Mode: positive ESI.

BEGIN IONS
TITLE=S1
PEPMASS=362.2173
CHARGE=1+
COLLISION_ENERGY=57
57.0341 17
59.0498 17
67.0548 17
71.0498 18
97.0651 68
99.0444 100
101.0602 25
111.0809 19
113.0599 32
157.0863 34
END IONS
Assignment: Ion C17H32NO7+, likely [M+NH4]+ of C17H28O7; structure open. Eluted at 0.4 min.
Assigned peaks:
  m/z 157.0863 C8H13O3+
  m/z 113.0599 C6H9O2+
  m/z 111.0809 C7H11O+
  m/z 101.0602 C5H9O2+
  m/z 99.0444 C5H7O2+
  m/z 97.0651 C6H9O+
  m/z 71.0498 C4H7O+
  m/z 67.0548 C5H7+
  m/z 59.0498 C3H7O+
  m/z 57.0341 C3H5O+

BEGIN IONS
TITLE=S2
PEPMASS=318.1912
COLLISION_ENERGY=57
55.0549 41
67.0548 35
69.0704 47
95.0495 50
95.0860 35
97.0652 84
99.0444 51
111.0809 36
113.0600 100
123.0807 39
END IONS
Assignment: Ion C15H28NO6+, likely [M+NH4]+ of C15H24O6; structure open. Eluted at 0.4 min.
Assigned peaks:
  m/z 123.0807 C8H11O+
  m/z 113.0600 C6H9O2+
  m/z 111.0809 C7H11O+
  m/z 99.0444 C5H7O2+
  m/z 97.0652 C6H9O+
  m/z 95.0860 C7H11+
  m/z 95.0495 C6H7O+
  m/z 69.0704 C5H9+
  m/z 67.0548 C5H7+
  m/z 55.0549 C4H7+

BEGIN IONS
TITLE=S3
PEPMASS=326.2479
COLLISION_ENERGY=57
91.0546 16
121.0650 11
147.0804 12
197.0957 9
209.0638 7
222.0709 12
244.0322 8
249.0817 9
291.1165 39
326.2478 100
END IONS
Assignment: Ion formula C22H32NO+; adduct and structure open. The spectrum may be mixed. Eluted at 0.4 min.

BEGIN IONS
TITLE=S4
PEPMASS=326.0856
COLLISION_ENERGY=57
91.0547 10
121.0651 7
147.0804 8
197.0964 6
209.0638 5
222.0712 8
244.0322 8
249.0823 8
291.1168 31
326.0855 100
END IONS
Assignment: [M+H]+ of C18H13ClFN3, probably Midazolam, Cc1ncc2n1-c1ccc(Cl)cc1C(c1ccccc1F)=NC2. Eluted at 0.4 min.
Candidates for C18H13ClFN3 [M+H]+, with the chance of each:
  0.85 Midazolam, Cc1ncc2n1-c1ccc(Cl)cc1C(c1ccccc1F)=NC2
  0.15 something else
Assigned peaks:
  m/z 326.0855 C18H14ClFN3+ precursor
  m/z 291.1168 C18H14FN3+•
  m/z 249.0823 C16H10FN2+ (loss of C2H4ClN)
  m/z 244.0322 C14H8ClFN+ (loss of C4H6N2)
  m/z 222.0712 C15H9FN+
  m/z 209.0638 C14H8FN+•
  m/z 91.0547 C7H7+

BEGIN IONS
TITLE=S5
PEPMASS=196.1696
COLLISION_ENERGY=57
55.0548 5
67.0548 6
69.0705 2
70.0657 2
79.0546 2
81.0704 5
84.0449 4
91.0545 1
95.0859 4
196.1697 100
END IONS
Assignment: Ion C12H22NO+, likely [M+H]+ of C12H21NO; structure open. Eluted at 0.5 min.
Candidates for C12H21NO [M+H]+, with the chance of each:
  0.16 5-[(E)-oct-1-enyl]pyrrolidin-2-one, CCCCCCC=CC1CCC(=O)N1
  0.84 something else
Assigned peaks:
  m/z 196.1697 C12H22NO+ precursor
  m/z 95.0859 C7H11+
  m/z 91.0545 C7H7+
  m/z 84.0449 C4H6NO+
  m/z 81.0704 C6H9+
  m/z 79.0546 C6H7+
  m/z 70.0657 C4H8N+
  m/z 69.0705 C5H9+
  m/z 67.0548 C5H7+
  m/z 55.0548 C4H7+

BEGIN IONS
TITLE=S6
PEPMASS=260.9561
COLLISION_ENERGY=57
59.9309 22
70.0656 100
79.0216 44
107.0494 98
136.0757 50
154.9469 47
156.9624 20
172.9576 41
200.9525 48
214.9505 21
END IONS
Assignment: Losses from the precursor: CH2O2 to 214.9505. Eluted at 0.6 min.

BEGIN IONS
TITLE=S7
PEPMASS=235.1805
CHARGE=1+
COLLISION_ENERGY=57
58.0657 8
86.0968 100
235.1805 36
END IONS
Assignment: Ion C14H23N2O+, likely [M+H]+ of C14H22N2O; structure open. Eluted at 0.7 min.
Assigned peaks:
  m/z 235.1805 C14H23N2O+ precursor
  m/z 86.0968 C5H12N+
  m/z 58.0657 C3H8N+

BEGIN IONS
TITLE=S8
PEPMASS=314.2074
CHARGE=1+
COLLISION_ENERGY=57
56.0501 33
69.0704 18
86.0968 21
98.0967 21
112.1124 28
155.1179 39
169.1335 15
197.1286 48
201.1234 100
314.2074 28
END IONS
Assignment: Ion C15H28N3O4+, likely [M+H]+ of C15H27N3O4; structure open. Likely class: Carboxylic acids and derivatives. Eluted at 0.7 min.
Assigned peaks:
  m/z 314.2074 C15H28N3O4+ precursor
  m/z 201.1234 C9H17N2O3+
  m/z 197.1286 C10H17N2O2+
  m/z 169.1335 C9H17N2O+
  m/z 155.1179 C8H15N2O+
  m/z 112.1124 C7H14N+
  m/z 98.0967 C6H12N+
  m/z 86.0968 C5H12N+
  m/z 69.0704 C5H9+
  m/z 56.0501 C3H6N+

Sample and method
Acquired on: Thermo Q Exactive HF hybrid Orbitrap
Run details: run type: pooled QC; factor: Pool; sample source: bacterial growth media; chromatography: HILIC; ACQUITY UPLC BEH Amide (150 x 2.1mm,1.7um)
Study: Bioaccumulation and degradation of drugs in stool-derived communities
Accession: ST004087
